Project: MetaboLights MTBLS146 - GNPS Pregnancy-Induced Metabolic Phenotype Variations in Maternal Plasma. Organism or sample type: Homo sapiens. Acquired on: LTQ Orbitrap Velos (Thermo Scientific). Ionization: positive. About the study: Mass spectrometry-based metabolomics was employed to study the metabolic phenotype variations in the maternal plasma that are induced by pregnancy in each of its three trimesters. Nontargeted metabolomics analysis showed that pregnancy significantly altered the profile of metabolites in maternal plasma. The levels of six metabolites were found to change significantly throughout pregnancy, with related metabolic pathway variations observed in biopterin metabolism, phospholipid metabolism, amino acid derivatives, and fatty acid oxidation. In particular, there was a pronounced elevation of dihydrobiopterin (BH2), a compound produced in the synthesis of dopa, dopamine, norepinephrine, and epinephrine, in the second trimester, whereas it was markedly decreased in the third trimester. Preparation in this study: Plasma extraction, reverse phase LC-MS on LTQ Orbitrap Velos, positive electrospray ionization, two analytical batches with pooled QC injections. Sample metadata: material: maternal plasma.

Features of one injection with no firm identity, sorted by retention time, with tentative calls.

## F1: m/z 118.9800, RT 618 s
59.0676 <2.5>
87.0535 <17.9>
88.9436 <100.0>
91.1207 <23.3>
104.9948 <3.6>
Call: Reads as inorganic or metal-containing ion. A better scan would help confirm this. Confidence 0.78.

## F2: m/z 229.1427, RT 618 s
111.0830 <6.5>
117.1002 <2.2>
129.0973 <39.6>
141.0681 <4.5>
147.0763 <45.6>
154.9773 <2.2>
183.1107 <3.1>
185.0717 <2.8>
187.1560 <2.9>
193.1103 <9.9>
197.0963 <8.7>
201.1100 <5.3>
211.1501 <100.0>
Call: Best ion formula, uncertain: C12H21O4+. A better scan would help confirm this. Much of the strong signal is not assigned to this ion.

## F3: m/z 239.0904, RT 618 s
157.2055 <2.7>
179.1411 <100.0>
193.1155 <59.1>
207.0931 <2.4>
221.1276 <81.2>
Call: Best ion formula, uncertain: C12H15O5+. A better scan would help confirm this. Much of the strong signal is not assigned to this ion.

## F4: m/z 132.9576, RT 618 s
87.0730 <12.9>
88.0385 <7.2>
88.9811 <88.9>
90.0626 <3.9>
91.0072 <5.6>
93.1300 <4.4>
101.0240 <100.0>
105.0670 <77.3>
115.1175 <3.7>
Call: Reads as inorganic or metal-containing ion. A better scan would help confirm this. Confidence 0.76.

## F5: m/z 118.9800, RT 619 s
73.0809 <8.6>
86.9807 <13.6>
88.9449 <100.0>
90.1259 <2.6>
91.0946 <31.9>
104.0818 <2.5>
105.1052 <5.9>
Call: Reads as inorganic or metal-containing ion. A better scan would help confirm this. Confidence 0.78.

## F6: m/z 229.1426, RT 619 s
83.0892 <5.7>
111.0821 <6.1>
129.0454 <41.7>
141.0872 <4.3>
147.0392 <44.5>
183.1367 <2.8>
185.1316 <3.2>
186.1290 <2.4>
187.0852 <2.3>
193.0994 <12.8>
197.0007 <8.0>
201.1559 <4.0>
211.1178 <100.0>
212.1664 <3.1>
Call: Best ion formula, uncertain: C12H21O4+. A better scan would help confirm this. Much of the strong signal is not assigned to this ion.

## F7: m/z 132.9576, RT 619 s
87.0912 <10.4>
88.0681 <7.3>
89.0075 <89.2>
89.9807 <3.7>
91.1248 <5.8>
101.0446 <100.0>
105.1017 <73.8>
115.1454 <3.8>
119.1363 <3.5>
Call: Reads as inorganic or metal-containing ion. A better scan would help confirm this. Confidence 0.73.

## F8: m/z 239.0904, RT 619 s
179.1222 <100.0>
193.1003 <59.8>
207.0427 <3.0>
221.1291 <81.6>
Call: Best ion formula, uncertain: C12H15O5+. A better scan would help confirm this. Much of the strong signal is not assigned to this ion.

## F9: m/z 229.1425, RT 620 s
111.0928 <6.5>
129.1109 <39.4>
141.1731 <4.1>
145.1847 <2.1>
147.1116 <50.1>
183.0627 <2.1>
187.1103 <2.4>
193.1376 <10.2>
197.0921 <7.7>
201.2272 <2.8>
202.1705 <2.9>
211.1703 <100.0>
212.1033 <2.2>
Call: Best ion formula, uncertain: C12H21O4+. A better scan would help confirm this. Much of the strong signal is not assigned to this ion.

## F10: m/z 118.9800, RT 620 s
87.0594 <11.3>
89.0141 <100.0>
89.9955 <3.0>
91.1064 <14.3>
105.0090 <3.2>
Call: Reads as inorganic or metal-containing ion. A better scan would help confirm this. Confidence 0.78.

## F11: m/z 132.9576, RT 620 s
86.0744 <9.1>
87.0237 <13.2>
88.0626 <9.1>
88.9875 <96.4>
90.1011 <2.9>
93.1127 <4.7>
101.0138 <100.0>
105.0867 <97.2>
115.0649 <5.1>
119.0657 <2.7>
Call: Reads as inorganic or metal-containing ion. A better scan would help confirm this. Confidence 0.72.

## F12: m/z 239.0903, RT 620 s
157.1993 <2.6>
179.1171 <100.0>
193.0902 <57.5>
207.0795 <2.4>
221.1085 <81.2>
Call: Best ion formula, uncertain: C12H15O5+. A better scan would help confirm this. Much of the strong signal is not assigned to this ion.

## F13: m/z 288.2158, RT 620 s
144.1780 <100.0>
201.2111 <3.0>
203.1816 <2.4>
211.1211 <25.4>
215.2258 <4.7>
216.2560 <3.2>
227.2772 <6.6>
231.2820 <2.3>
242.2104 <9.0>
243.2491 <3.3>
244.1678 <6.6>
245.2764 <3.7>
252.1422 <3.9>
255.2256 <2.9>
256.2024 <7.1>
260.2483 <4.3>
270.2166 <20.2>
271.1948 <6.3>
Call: Best ion formula, uncertain: C15H30NO4+. A better scan would help confirm this. Much of the strong signal is not assigned to this ion.

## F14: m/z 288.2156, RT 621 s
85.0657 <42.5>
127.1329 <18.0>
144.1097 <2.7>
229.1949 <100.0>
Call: Best ion formula, uncertain: C15H30NO4+. A better scan would help confirm this. Much of the strong signal is not assigned to this ion.

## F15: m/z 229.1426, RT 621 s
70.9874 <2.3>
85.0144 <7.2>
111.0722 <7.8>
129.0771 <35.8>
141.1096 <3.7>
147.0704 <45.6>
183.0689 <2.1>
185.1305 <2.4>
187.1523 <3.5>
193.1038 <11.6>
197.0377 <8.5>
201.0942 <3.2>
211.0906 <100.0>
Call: Ion formula C12H21O4+; adduct and structure open. A better scan would help confirm this. Much of the strong signal is not assigned to this ion.
